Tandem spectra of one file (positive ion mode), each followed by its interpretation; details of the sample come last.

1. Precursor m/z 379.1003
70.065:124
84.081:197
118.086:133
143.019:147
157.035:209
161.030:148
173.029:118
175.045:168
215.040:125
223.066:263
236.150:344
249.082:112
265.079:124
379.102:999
By mass alone: 118.086 C5H12NO2+, 84.081 C5H10N+, 70.065 C4H8N+. Often a marker: 84.081 (lysine or pipecolate immonium), 70.065 (proline immonium); isomers are possible. No formula scored well. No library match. It comes off at 0.4 min.

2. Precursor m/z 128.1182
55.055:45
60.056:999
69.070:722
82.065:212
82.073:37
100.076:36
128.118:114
C6H14N3+; most likely C6H13N3 as [M+H]+. No structure assigned. Class: Organonitrogen compounds. Confidence 0.90. It comes off at 1.2 min.
Peaks: 55.055: C4H7+; 69.070: C5H9+; 82.065: C5H8N+; 128.118: C6H14N3+ precursor
Chance of each structure for C6H13N3 [M+H]+: Galegine, CC(C)=CCNC(=N)N 0.14; none of these 0.86

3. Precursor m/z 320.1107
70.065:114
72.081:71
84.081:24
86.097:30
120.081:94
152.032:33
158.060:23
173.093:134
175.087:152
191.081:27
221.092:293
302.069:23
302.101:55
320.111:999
Ion formula probably C14H19NNaO6+. This ion alone may not settle the call. It comes off at 1.5 min.

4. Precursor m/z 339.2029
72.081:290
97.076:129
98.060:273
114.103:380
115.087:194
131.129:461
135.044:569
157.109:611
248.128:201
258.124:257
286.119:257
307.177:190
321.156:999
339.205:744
Losses from the precursor: CH4O to 307.177. By mass alone: 157.109 C6H13N4O+, 131.129 C5H15N4+, 115.087 C5H11N2O+, 114.103 C5H12N3+, 98.060 C5H8NO+, 97.076 C5H9N2+, 72.081 C4H10N+. No formula scored well. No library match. It comes off at 2.4 min.

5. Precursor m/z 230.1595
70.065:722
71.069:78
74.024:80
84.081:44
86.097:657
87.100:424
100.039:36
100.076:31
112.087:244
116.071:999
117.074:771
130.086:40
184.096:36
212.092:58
By mass alone: 112.087 C5H10N3+, 70.065 C4H8N+. Often a marker: 70.065 (proline immonium); isomers are possible. No formula scored well. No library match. It comes off at 1.1 min.

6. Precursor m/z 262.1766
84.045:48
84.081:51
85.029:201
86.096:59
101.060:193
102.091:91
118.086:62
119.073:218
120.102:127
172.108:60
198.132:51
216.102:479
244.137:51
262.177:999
Ion formula probably C11H24N3O4+. This spectrum alone may not be enough to confirm it. Confidence 0.58. It comes off at 0.7 min.
Peaks: 84.045: C4H6NO+; 84.081: C5H10N+; 85.029: C4H5O2+; 86.096: C5H12N+; 101.060: C5H9O2+; 102.091: C5H12NO+; 118.086: C5H12NO2+; 119.073: C8H9N+•; 120.102: C5H14NO2+; 172.108: C7H14N3O2+; 262.177: C11H24N3O4+ precursor

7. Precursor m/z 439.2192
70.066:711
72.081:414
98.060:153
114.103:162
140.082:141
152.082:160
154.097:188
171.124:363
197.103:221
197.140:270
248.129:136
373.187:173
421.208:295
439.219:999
Ion formula probably C20H31N4O7+. Confidence 0.54. It comes off at 1.3 min.
Peaks: 70.066: C4H8N+; 72.081: C4H10N+; 98.060: C5H8NO+; 114.103: C5H12N3+; 140.082: C6H10N3O+; 152.082: C7H10N3O+; 154.097: C7H12N3O+; 171.124: C7H15N4O+; 197.140: C9H17N4O+; 248.129: C14H18NO3+; 373.187: C19H25N4O4+; 421.208: C20H29N4O6+; 439.219: C20H31N4O7+ precursor

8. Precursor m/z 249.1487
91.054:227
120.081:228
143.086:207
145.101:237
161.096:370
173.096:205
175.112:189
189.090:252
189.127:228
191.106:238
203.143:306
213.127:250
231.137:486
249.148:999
Losses from the precursor: H2O to 231.137, 2 H2O to 213.127, CH2O2 to 203.143, C2H4O2 to 189.127. By mass alone: 145.101 C11H13+, 143.086 C11H11+, 91.054 C7H7+. Often a marker: 91.054 (benzyl or tropylium); isomers are possible. No formula scored well. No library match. It comes off at 1.5 min.

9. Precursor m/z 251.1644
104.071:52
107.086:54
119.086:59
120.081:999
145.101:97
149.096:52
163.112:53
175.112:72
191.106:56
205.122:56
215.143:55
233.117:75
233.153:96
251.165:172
By mass alone: 163.112 C11H15O+, 149.096 C10H13O+, 145.101 C11H13+, 119.086 C9H11+, 107.086 C8H11+. No formula scored well. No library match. It comes off at 2.2 min.

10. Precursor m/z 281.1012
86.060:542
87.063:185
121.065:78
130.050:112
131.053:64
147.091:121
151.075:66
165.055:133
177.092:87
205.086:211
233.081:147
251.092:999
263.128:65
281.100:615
Losses from the precursor: CH2O to 251.092. By mass alone: 147.091 C9H11N2+, 130.050 C5H8NO3+, 121.065 C8H9O+, 86.060 C4H8NO+. No formula scored well. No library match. It comes off at 1.5 min.

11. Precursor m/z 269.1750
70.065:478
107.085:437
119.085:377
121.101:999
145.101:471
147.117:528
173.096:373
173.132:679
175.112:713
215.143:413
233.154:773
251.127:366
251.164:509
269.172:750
Losses from the precursor: H2O to 251.164, 2 H2O to 233.154, 3 H2O to 215.143. By mass alone: 119.085 C9H11+, 107.085 C8H11+, 70.065 C4H8N+. Often a marker: 70.065 (proline immonium); isomers are possible. No formula scored well. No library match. It comes off at 2.0 min.

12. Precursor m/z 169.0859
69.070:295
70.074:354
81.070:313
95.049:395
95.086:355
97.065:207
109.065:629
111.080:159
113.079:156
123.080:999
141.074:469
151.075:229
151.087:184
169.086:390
Losses from the precursor: H2O to 151.075, CH2O2 to 123.080, C2H4O2 to 109.065, C2H2O3 to 95.086. By mass alone: 123.080 C8H11O+, 111.080 C7H11O+, 109.065 C7H9O+, 97.065 C6H9O+, 95.086 C7H11+, 95.049 C6H7O+, 81.070 C6H9+, 69.070 C5H9+. No formula scored well. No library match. It comes off at 0.7 min.

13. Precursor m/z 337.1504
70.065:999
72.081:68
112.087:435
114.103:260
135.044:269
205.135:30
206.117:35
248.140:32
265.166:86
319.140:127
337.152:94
Ion formula probably C15H21N4O5+. Confidence 0.69. It comes off at 2.2 min.
Peaks: 70.065: C4H8N+; 72.081: C4H10N+; 112.087: C5H10N3+; 114.103: C5H12N3+; 135.044: C8H7O2+; 265.166: C13H21N4O2+; 319.140: C15H19N4O4+; 337.152: C15H21N4O5+ precursor

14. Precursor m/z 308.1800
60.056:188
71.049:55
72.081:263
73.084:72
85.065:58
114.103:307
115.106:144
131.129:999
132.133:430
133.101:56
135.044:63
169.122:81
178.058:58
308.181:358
By mass alone: 131.129 C5H15N4+, 114.103 C5H12N3+, 85.065 C5H9O+, 72.081 C4H10N+, 71.049 C4H7O+. No formula scored well. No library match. It comes off at 2.5 min.

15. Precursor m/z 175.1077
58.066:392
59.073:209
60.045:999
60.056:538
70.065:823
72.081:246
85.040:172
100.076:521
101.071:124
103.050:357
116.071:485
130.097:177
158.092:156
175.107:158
C7H15N2O3+; most likely C7H14N2O3 as [M+H]+. No structure assigned. Confidence 0.83. It comes off at 0.5 min.
Peaks: 58.066: C3H8N+; 60.045: C2H6NO+; 70.065: C4H8N+; 72.081: C4H10N+; 85.040: C3H5N2O+; 100.076: C5H10NO+; 101.071: C4H9N2O+; 103.050: C3H7N2O2+; 116.071: C5H10NO2+; 175.107: C7H15N2O3+ precursor

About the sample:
Source given for the study: environmental samples
Instrument: Q Exactive
Method: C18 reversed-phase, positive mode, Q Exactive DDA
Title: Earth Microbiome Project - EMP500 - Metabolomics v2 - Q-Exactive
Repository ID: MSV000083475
